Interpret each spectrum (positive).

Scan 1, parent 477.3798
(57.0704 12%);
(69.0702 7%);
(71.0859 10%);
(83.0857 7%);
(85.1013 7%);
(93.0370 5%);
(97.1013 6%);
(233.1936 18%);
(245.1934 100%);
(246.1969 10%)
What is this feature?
Small ions: 97.1013 C7H13+, 85.1013 C6H13+, 83.0857 C6H11+, 71.0859 C5H11+, 69.0702 C5H9+, 57.0704 C4H9+. Observed at 4.2 min.

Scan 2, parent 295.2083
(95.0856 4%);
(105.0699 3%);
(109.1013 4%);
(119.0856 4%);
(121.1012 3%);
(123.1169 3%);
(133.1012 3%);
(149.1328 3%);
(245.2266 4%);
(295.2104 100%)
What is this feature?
Small ions: 149.1328 C11H17+, 133.1012 C10H13+, 123.1169 C9H15+, 121.1012 C9H13+, 119.0856 C9H11+, 109.1013 C8H13+, 105.0699 C8H9+, 95.0856 C7H11+. Candidate ion formulas, none certain: C18H31OS+, score 0.15. Observed at 4.2 min.

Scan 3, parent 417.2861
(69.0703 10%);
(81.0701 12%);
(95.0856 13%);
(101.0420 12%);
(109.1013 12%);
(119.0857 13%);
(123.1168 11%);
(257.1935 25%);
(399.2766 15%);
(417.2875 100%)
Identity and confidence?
Precursor loses H2O to 399.2766. Small ions: 123.1168 C9H15+, 119.0857 C9H11+, 109.1013 C8H13+, 95.0856 C7H11+, 81.0701 C6H9+, 69.0703 C5H9+. Observed at 4.2 min.

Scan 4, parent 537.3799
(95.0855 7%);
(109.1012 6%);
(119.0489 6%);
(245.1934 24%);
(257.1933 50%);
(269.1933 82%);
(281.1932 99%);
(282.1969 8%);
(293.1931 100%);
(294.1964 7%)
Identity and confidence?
Possibly a dimer of the ion at 269.1933. Small ions: 109.1012 C8H13+, 95.0855 C7H11+. Candidate ion formulas, none certain: C32H57O2S2+, score 0.45. Observed at 4.2 min.

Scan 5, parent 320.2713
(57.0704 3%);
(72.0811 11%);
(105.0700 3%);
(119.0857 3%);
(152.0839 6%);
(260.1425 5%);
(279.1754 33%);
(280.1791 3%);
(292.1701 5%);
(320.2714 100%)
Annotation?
Small ions: 119.0857 C9H11+, 105.0700 C8H9+, 72.0811 C4H10N+, 57.0704 C4H9+. Observed at 4.2 min.

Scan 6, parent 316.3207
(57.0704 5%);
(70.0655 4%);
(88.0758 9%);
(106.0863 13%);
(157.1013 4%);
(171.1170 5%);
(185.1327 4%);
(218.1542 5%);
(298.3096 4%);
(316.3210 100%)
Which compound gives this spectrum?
Ion C19H42NO2+, likely [M+H]+ of C19H41NO2; structure open. Observed at 4.3 min.

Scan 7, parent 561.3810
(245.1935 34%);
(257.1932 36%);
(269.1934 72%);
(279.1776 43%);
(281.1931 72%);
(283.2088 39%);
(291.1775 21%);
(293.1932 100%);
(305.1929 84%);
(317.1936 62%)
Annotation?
Possibly a dimer of the ion at 281.1931. Observed at 4.3 min.

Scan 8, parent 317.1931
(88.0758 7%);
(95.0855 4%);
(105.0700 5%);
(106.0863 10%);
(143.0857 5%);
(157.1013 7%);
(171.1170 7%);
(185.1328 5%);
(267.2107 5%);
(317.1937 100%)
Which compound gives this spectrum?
Small ions: 171.1170 C13H15+, 157.1013 C12H13+, 143.0857 C11H11+, 106.0863 C4H12NO2+, 105.0700 C8H9+, 95.0855 C7H11+, 88.0758 C4H10NO+. Observed at 4.3 min.

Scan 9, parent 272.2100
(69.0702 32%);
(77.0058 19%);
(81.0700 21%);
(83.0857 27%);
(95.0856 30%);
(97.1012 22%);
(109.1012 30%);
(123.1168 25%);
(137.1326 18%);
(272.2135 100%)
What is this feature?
Small ions: 137.1326 C10H17+, 123.1168 C9H15+, 109.1012 C8H13+, 97.1012 C7H13+, 95.0856 C7H11+, 83.0857 C6H11+, 81.0700 C6H9+, 69.0702 C5H9+. Observed at 4.3 min.

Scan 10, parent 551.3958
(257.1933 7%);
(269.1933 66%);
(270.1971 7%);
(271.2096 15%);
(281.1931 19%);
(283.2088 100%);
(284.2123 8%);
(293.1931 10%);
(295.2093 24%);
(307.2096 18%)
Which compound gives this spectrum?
No annotation. Observed at 4.3 min.

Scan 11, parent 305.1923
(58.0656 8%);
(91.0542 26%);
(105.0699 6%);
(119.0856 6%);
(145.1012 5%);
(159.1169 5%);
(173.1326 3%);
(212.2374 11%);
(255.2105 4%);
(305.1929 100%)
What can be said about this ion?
Small ions: 173.1326 C13H17+, 159.1169 C12H15+, 145.1012 C11H13+, 119.0856 C9H11+, 105.0699 C8H9+, 91.0542 C7H7+, 58.0656 C3H8N+. Observed at 4.3 min.

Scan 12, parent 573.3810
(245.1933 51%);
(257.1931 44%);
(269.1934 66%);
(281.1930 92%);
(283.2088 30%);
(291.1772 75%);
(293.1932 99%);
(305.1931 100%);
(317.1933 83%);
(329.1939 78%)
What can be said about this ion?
Unassigned. Observed at 4.3 min.

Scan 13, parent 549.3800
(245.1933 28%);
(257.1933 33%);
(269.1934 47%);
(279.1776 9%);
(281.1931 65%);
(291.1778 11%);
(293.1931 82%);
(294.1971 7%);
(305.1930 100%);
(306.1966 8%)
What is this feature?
Not annotated. Observed at 4.3 min.

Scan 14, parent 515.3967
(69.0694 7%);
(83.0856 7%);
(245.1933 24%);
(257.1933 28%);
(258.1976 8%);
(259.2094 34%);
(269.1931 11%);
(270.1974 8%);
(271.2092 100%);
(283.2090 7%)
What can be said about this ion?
Small ions: 83.0856 C6H11+, 69.0694 C5H9+. Observed at 4.3 min.

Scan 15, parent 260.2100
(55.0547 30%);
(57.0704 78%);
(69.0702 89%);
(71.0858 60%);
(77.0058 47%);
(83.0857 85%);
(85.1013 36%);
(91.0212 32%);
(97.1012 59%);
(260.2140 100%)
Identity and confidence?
Small ions: 97.1012 C7H13+, 85.1013 C6H13+, 83.0857 C6H11+, 71.0858 C5H11+, 69.0702 C5H9+, 57.0704 C4H9+, 55.0547 C4H7+. Observed at 4.3 min.

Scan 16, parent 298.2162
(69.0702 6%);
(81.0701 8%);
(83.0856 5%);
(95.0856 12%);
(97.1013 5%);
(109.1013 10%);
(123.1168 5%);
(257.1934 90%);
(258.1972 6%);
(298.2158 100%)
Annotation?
Ion formula C20H28NO+; adduct and structure open. Observed at 4.3 min.

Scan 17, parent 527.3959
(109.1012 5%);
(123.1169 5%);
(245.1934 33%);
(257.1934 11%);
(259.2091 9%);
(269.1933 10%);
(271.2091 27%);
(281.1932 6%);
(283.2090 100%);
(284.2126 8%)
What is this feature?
Small ions: 123.1169 C9H15+, 109.1012 C8H13+. Observed at 4.3 min.

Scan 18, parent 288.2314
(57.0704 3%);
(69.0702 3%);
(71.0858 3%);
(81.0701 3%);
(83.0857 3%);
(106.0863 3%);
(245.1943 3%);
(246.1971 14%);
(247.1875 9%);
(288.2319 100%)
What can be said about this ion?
Ion formula probably C19H30NO+. Possibly formed in the source. Estimated probability 0.54. Observed at 4.4 min.
Peaks: 57.0704 C4H9+; 69.0702 C5H9+; 71.0858 C5H11+; 81.0701 C6H9+; 83.0857 C6H11+; 246.1971 C17H26O+•; 288.2319 C19H30NO+ precursor

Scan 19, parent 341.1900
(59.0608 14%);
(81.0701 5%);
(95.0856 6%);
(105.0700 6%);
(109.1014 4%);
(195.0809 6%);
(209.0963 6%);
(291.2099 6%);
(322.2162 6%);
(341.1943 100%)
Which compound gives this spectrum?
Small ions: 109.1014 C8H13+, 105.0700 C8H9+, 95.0856 C7H11+, 81.0701 C6H9+, 59.0608 C2H7N2+. Observed at 4.4 min.

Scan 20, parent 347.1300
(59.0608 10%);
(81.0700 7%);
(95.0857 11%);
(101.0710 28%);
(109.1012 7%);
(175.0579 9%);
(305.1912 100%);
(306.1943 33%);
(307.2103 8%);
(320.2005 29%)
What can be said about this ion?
Small ions: 109.1012 C8H13+, 101.0710 C4H9N2O+, 95.0857 C7H11+, 81.0700 C6H9+, 59.0608 C2H7N2+. Observed at 4.4 min.

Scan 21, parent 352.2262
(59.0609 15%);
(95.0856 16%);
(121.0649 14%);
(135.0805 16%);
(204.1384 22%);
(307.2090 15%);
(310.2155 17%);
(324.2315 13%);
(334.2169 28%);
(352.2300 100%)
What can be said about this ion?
Precursor loses H2O to 334.2169, CO to 324.2315, C2H2O to 310.2155. Small ions: 135.0805 C9H11O+, 121.0649 C8H9O+, 95.0856 C7H11+, 59.0609 C2H7N2+. Observed at 4.4 min.

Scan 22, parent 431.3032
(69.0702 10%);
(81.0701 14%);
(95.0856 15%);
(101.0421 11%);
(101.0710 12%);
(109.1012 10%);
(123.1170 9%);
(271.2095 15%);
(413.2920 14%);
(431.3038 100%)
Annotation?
Precursor loses H2O to 413.2920. Small ions: 123.1170 C9H15+, 109.1012 C8H13+, 101.0710 C4H9N2O+, 95.0856 C7H11+, 81.0701 C6H9+, 69.0702 C5H9+. Observed at 4.4 min.

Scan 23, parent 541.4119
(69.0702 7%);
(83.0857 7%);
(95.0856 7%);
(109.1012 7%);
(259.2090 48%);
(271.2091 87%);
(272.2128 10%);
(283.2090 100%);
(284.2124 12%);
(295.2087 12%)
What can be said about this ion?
Possibly a dimer of the ion at 271.2091. Small ions: 109.1012 C8H13+, 95.0856 C7H11+, 83.0857 C6H11+, 69.0702 C5H9+. Observed at 4.4 min.

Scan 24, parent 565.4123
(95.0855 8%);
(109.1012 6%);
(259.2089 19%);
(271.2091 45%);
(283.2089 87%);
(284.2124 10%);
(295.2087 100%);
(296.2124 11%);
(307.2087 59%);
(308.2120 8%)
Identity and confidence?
Possibly a dimer of the ion at 283.2089. Small ions: 109.1012 C8H13+, 95.0855 C7H11+. Observed at 4.4 min.

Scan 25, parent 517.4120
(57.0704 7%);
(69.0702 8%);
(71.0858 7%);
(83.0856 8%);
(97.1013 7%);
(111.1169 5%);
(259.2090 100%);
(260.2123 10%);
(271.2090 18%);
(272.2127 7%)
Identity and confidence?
Possibly a dimer of the ion at 259.2090. Small ions: 97.1013 C7H13+, 83.0856 C6H11+, 71.0858 C5H11+, 69.0702 C5H9+, 57.0704 C4H9+. Observed at 4.4 min.

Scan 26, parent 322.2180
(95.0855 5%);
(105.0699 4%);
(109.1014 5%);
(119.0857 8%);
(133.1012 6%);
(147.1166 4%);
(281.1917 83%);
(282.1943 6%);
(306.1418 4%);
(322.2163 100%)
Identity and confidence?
Ion formula probably C22H28NO+. Observed at 4.4 min.

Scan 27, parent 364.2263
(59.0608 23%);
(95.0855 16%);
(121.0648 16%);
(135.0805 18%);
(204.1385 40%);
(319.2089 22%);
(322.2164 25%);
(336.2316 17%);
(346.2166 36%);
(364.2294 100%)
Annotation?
Ion formula probably C24H30NO2+. A better scan would help confirm this. Estimated probability 0.78. Observed at 4.5 min.
Peaks: 95.0855 C7H11+; 121.0648 C8H9O+; 135.0805 C9H11O+; 204.1385 C13H18NO+ loss of C11H12O; 322.2164 C22H28NO+ loss of C2H2O; 336.2316 C23H30NO+ loss of CO; 346.2166 C24H28NO+ loss of H2O; 364.2294 C24H30NO2+ precursor

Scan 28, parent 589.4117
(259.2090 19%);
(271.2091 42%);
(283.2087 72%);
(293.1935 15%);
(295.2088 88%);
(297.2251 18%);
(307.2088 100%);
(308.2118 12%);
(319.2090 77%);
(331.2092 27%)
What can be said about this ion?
Possibly a dimer of the ion at 295.2088. Observed at 4.5 min.

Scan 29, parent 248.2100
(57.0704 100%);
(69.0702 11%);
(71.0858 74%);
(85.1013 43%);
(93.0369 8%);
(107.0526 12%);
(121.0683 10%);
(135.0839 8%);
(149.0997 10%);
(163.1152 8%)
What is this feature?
Small ions: 85.1013 C6H13+, 71.0858 C5H11+, 69.0702 C5H9+, 57.0704 C4H9+. Observed at 4.5 min.

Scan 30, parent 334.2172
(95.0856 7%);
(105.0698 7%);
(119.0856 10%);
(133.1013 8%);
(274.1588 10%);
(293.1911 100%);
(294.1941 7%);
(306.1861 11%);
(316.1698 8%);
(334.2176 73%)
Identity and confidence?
Precursor loses C2H4 to 306.1861. Candidate ion formulas, none certain: C23H28NO+, score 0.88. Assuming C23H28NO+: main product ions: 306.1861 C21H24NO+, 293.1911 C21H25O+, 274.1588 C20H20N+, 133.1013 C10H13+, 119.0856 C9H11+, 105.0698 C8H9+, 95.0856 C7H11+. Observed at 4.5 min.

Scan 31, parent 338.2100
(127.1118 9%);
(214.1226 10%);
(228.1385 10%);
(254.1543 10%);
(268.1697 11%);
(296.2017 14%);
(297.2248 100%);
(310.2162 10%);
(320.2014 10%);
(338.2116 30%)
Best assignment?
Precursor loses CO to 310.2162. Small ions: 127.1118 C8H15O+. Observed at 4.5 min.

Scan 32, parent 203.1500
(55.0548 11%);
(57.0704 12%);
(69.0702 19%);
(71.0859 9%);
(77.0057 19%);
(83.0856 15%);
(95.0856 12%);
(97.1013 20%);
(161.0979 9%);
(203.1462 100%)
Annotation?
Small ions: 97.1013 C7H13+, 95.0856 C7H11+, 83.0856 C6H11+. Observed at 4.5 min.

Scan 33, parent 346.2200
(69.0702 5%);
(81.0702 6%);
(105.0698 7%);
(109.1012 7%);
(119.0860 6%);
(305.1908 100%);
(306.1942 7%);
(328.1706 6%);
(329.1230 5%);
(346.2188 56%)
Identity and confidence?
Small ions: 119.0860 C9H11+, 109.1012 C8H13+, 105.0698 C8H9+, 81.0702 C6H9+, 69.0702 C5H9+. Observed at 4.5 min.

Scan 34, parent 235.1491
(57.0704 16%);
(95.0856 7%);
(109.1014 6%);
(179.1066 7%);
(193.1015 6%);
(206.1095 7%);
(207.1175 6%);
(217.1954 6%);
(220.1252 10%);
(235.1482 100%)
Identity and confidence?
Ion formula probably C18H19+. Possibly formed in the source. Estimated probability 0.83. Observed at 4.5 min.
Peaks: 57.0704 C4H9+ loss of C14H10; 95.0856 C7H11+ loss of C11H8; 109.1014 C8H13+ loss of C10H6; 193.1015 C15H13+ loss of C3H6; 206.1095 C16H14+•; 207.1175 C16H15+ loss of C2H4; 220.1252 C17H16+•; 235.1482 C18H19+ precursor

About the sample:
Source given for the study: environmental samples
Instrument: Q Exactive
Study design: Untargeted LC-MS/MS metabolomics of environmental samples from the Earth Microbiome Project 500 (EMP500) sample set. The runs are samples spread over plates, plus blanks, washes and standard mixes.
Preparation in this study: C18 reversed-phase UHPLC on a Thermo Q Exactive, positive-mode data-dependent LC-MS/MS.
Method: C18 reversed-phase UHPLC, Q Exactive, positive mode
Project: EMP 500 Metabolomics
Keywords: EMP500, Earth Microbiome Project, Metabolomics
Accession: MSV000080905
